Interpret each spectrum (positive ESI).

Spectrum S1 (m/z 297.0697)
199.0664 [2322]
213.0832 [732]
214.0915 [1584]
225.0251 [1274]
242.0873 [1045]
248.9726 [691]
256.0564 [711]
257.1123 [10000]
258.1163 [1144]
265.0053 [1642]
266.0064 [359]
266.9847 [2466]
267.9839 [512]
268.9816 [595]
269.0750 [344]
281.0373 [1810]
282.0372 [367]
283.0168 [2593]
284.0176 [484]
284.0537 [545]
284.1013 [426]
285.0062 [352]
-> Likely metal adduct ion. This scan alone may not settle the call. Confidence 0.64. Retention 280 s.

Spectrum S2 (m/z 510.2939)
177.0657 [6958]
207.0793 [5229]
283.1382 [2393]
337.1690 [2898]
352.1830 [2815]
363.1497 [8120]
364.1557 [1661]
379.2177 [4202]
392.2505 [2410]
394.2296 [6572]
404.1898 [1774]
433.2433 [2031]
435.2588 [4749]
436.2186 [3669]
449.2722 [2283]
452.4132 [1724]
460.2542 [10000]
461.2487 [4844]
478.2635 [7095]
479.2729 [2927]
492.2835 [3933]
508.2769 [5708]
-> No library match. No formula scored well. Mass differences fit CH4O to 478.2635, C2H5NO2 to 435.2588. Retention 287 s.

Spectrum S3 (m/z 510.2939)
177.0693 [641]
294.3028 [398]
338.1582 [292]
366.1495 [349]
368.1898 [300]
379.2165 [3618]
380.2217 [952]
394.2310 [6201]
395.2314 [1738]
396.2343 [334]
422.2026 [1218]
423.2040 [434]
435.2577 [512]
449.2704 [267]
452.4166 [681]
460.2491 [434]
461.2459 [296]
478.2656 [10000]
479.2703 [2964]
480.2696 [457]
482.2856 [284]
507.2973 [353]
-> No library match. Candidate ion formulas, none certain: C27H44NO6S+, score 0.12. Mass differences fit CH4O to 478.2656. Retention 291 s.

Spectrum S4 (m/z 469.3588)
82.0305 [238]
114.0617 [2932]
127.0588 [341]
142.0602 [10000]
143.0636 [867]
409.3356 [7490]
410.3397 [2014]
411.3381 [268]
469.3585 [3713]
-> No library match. No formula scored well. Mass differences fit C2H4O2 to 409.3356. By mass alone: 142.0602 C5H8N3O2+. Retention 294 s.

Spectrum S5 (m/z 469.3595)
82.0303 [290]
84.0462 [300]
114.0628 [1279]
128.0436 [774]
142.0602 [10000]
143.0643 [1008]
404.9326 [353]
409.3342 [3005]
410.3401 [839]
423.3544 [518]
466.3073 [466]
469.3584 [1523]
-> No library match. No formula scored well. Mass differences fit C2H4O2 to 409.3342. By mass alone: 142.0602 C5H8N3O2+. Retention 297 s.

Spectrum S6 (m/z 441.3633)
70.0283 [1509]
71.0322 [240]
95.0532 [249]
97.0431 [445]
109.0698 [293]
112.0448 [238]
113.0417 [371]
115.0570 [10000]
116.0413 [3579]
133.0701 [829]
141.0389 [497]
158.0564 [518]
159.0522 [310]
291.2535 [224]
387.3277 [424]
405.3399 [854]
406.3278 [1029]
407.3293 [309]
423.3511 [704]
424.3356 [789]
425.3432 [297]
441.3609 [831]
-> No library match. Candidate ion formulas, none certain: C24H49N4OS+, score 0.19. By mass alone: 70.0283 C3H4NO+. Retention 302 s.

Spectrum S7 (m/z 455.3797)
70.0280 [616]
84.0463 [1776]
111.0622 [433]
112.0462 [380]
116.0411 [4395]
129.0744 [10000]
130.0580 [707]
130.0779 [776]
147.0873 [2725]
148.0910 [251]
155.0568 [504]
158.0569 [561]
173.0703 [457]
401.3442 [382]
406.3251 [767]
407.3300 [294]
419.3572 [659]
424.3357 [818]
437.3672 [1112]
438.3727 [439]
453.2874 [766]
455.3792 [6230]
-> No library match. No formula scored well. Mass differences fit H2O to 437.3672. By mass alone: 70.0280 C3H4NO+. Retention 305 s.

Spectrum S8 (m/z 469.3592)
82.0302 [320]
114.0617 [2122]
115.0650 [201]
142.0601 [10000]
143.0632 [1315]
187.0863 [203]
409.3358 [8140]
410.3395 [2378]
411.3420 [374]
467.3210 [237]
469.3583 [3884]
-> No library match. No formula scored well. Mass differences fit C2H4O2 to 409.3358. By mass alone: 142.0601 C5H8N3O2+. Retention 305 s.

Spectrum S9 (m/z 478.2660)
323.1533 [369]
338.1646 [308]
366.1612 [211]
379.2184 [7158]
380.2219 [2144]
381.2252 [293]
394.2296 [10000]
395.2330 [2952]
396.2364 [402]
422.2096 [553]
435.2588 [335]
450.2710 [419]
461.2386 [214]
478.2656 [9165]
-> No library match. No formula scored well. Retention 317 s.

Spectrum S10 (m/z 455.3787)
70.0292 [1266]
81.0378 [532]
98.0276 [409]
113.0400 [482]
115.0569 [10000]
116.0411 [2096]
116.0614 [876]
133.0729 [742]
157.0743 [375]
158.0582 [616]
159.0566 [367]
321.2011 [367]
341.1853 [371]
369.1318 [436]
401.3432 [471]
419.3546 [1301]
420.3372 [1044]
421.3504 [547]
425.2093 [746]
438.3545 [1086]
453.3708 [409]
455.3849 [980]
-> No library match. Candidate ion formulas, none certain: C25H51N4OS+, score 0.12. Mass differences fit H2O + NH3 to 420.3372, 2 H2O to 419.3546. By mass alone: 70.0292 C3H4NO+. Retention 323 s.

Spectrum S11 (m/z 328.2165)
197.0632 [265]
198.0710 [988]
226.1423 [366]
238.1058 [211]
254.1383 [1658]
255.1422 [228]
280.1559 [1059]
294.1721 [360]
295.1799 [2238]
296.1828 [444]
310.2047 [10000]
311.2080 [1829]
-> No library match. No formula scored well. Mass differences fit H2O to 310.2047. Retention 326 s.

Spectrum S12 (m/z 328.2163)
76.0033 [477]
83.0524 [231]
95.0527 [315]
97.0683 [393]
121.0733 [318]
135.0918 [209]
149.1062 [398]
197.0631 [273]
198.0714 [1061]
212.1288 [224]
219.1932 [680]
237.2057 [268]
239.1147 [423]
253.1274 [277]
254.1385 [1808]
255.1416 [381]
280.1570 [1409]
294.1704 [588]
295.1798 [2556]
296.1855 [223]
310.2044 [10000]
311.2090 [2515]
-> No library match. No formula scored well. Mass differences fit H2O to 310.2044. Retention 328 s.

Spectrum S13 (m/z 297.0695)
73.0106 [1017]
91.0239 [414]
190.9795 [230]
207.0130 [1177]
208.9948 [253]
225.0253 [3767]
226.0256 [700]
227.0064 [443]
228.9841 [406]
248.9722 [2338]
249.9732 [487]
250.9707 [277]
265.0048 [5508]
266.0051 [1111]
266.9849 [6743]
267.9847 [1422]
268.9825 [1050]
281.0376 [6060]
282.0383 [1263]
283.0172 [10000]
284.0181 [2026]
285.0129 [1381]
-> Likely metal adduct ion. Confidence 0.70. Retention 333 s.

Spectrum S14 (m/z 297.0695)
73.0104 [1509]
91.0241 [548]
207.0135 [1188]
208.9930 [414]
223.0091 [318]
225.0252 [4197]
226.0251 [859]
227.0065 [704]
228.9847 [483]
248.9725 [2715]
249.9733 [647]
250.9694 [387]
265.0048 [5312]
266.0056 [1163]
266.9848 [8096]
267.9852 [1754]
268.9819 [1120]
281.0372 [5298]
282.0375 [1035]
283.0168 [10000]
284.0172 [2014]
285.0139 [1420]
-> Likely metal adduct ion. Confidence 0.70. Retention 334 s.

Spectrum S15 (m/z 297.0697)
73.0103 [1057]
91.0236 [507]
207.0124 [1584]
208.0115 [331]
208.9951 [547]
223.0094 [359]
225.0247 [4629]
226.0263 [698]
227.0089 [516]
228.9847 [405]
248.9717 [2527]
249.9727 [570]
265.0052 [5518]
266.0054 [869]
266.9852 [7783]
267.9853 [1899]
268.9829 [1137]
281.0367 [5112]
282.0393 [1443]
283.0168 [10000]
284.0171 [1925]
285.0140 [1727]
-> Likely metal adduct ion. Confidence 0.70. Retention 336 s.

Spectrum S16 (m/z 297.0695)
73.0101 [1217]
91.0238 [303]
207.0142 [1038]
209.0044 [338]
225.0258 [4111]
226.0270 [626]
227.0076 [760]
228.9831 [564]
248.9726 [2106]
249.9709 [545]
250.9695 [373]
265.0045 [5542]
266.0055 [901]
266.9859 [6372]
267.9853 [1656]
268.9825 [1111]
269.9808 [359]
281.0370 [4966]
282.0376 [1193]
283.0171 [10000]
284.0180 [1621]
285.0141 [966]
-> Likely metal adduct ion. Confidence 0.70. Retention 337 s.

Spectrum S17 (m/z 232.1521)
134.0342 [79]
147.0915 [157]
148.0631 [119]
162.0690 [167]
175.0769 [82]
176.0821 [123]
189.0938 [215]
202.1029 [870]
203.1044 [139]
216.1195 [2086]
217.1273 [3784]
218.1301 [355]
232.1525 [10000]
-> Probably not a sample metabolite as such: calcium adduct ion, CaC14H24+. Confidence 0.66. Retention 344 s.

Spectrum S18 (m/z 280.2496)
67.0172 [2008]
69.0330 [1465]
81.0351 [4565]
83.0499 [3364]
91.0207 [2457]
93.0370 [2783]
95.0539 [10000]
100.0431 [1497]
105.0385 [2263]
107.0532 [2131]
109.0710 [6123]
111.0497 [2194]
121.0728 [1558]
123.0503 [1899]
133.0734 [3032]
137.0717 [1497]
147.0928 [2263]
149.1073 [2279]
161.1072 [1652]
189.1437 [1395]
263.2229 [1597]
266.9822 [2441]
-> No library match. No formula scored well. Retention 367 s.

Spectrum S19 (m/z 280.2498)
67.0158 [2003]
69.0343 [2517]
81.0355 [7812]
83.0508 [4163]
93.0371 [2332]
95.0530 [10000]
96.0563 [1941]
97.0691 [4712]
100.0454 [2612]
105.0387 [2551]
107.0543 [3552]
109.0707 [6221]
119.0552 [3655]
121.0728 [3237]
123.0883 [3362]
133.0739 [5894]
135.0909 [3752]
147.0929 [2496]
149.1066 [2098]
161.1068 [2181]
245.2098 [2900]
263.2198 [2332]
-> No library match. No formula scored well. Mass differences fit NH3 to 263.2198, H2O + NH3 to 245.2098. By mass alone: 69.0343 C4H5O+. Retention 373 s.

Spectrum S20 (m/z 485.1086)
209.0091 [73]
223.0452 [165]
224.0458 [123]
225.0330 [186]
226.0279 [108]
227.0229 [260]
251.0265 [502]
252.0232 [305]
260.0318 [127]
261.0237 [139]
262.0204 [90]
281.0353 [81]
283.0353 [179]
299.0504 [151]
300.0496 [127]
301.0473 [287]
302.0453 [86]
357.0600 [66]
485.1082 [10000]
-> Best ion formula, uncertain: C22H22NaO11+. This scan alone may not settle the call. Confidence 0.74. Retention 383 s.
Peak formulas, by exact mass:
- 485.1082 = precursor
- 261.0237 = C9H9O9+
- 223.0452 = C7H11O8+
- 209.0091 = C9H5O6+

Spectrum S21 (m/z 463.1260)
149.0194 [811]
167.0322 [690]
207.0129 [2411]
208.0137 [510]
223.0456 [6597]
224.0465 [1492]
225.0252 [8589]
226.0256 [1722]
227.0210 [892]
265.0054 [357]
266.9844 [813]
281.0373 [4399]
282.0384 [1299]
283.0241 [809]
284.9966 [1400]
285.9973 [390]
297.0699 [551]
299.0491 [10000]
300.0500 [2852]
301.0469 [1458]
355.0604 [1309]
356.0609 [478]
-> Best ion formula, uncertain: C22H23O11+. This ion alone may not settle the call. Retention 383 s.

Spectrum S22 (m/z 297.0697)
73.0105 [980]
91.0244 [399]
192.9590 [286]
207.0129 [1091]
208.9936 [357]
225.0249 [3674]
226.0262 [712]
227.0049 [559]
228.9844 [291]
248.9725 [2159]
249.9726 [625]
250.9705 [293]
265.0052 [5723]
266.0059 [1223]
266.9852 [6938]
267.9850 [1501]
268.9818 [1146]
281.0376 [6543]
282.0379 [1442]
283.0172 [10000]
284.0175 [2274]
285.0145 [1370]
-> Likely metal adduct ion. Confidence 0.70. Retention 383 s.

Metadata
Sample origin: Rivulariaceae (cyanobacteria)
Acquired on: maXis
Method: C18 reversed phase LC-MS/MS, maXis Q-TOF, ESI
Data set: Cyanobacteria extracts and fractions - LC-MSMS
Keywords: Rivulariaceae, Cyanobacteria
